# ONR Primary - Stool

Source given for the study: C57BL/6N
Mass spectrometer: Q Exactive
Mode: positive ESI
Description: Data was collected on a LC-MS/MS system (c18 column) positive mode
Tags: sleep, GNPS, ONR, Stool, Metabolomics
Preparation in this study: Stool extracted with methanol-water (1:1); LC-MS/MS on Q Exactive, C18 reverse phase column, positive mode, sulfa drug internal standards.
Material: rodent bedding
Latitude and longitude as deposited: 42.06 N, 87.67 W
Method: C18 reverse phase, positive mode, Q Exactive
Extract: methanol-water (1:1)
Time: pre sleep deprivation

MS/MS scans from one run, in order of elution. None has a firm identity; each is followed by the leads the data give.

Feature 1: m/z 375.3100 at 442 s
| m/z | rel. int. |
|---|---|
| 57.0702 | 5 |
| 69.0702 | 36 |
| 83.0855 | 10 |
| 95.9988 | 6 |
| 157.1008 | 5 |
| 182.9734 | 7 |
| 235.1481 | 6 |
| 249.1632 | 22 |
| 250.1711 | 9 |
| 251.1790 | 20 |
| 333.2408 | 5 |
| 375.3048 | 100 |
Low-mass fragments fit 157.1008 C12H13+, 83.0855 C6H11+, 69.0702 C5H9+, 57.0702 C4H9+.

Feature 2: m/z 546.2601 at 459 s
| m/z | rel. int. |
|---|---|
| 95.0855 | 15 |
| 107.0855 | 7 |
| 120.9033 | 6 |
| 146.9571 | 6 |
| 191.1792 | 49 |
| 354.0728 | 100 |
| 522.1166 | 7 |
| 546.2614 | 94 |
Low-mass fragments fit 107.0855 C8H11+, 95.0855 C7H11+. Ranked ion formulas (unconfirmed): C29H41NO7P+, score 0.15.

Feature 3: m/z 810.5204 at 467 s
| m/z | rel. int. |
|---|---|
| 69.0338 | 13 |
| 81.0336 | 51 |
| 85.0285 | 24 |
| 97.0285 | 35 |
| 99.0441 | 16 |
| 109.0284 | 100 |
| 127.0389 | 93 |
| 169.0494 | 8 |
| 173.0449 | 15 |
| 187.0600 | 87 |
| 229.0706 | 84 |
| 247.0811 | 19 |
Low-mass fragments fit 169.0494 C8H9O4+, 127.0389 C6H7O3+, 109.0284 C6H5O2+, 99.0441 C5H7O2+, 97.0285 C5H5O2+, 85.0285 C4H5O2+, 81.0336 C5H5O+, 69.0338 C4H5O+.

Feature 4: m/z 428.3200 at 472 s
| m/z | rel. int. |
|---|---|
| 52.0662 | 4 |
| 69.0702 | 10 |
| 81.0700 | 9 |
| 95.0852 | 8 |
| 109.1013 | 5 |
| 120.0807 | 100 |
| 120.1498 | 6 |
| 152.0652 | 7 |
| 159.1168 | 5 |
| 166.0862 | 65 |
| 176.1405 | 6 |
Low-mass fragments fit 159.1168 C12H15+, 120.0807 C8H10N+, 109.1013 C8H13+, 95.0852 C7H11+, 81.0700 C6H9+, 69.0702 C5H9+. Commonly read as 120.0807 (phenylalanine immonium), though other structures fit. Ranked ion formulas (unconfirmed): C24H46NO3S+, score 0.13.

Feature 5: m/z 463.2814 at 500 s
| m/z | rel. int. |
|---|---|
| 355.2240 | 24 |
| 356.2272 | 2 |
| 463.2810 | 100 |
Ion C28H40NaO4+, likely [M+Na]+ of C28H40O4; structure open. Confidence 0.75.
Fragment ions: 355.2240 C21H32NaO3+; 463.2810 precursor
Possible structures for C28H40O4 [M+Na]+ (probability): Jiangxienone, CC(C)C(C)C=CC(C)C1CCC2C(=CC(=O)OC3(C)CCC=CC3=O)C(=O)CCC21C, p=48%; not listed, p=52%

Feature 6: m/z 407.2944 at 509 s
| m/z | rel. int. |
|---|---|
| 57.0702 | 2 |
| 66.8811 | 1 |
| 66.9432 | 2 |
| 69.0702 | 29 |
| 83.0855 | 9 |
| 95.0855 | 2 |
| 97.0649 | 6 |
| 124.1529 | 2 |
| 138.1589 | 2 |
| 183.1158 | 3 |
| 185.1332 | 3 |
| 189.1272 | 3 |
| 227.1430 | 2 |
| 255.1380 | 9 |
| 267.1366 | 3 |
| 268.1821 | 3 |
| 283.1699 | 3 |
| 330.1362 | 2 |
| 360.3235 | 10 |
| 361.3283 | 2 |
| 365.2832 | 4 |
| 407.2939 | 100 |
Neutral losses: C2H2O to 365.2832. Low-mass fragments fit 97.0649 C6H9O+, 95.0855 C7H11+, 83.0855 C6H11+, 69.0702 C5H9+, 57.0702 C4H9+.

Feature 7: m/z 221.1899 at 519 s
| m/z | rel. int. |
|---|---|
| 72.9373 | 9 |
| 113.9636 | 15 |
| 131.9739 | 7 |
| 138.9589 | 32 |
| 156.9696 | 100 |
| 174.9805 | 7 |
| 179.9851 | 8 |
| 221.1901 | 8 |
Likely inorganic or metal-containing ion. Confidence 0.80.

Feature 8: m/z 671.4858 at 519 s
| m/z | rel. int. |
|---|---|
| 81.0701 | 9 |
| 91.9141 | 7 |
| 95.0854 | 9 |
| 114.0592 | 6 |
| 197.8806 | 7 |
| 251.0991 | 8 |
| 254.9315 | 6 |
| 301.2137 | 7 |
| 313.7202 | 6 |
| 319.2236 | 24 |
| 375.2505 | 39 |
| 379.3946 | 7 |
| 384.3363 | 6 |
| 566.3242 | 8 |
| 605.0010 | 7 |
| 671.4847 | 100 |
Ion C39H68NaO7+, likely [M+Na]+ of C39H68O7; structure open. Confidence 0.70.
Fragment ions: 81.0701 C6H9+; 95.0854 C7H11+; 301.2137 C18H30NaO2+; 319.2236 C18H32NaO3+; 375.2505 C21H36NaO4+; 379.3946 C26H51O+; 671.4847 precursor
